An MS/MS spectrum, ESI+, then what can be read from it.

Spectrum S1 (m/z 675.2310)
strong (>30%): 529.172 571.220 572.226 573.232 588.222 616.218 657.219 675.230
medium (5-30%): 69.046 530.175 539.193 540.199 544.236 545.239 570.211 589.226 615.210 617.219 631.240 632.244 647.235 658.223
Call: Precursor loses C2H4O2 to 615.210. Candidate ion formulas, none certain: C37H36N2NaO9+ 0.75; C34H35N4O11+ 0.21. The first would be C37H36N2O9 as [M+Na]+. Assuming C37H36N2NaO9+: fragments: 657.219 C37H34N2NaO8+, 631.240 C36H36N2NaO7+, 615.210 C35H32N2NaO7+, 570.211 C31H33NNaO8+, 544.236 C32H34NO7+, 540.199 C30H31NNaO7+, 69.046 C3H5N2+. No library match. It comes off at 18.1 min.

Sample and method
Organism or sample type: Nostoc punctiforme
Instrument: Q Exactive
Preparation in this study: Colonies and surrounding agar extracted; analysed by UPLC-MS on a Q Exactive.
Study design: Nostoc punctiforme wild type and a pks2 knockout mutant were grown on nitrogen-replete (BG11) and nitrogen-free (BG110) agar. Colonies and surrounding agar were extracted to compare metabolite profiles between mutant and wild type.
Genotype: pks2 knockout
Extract: colony and surrounding agar
Strain: ATCC 29133 (PCC 73102)
Title: Nostoc punctiforme ATCC 29133
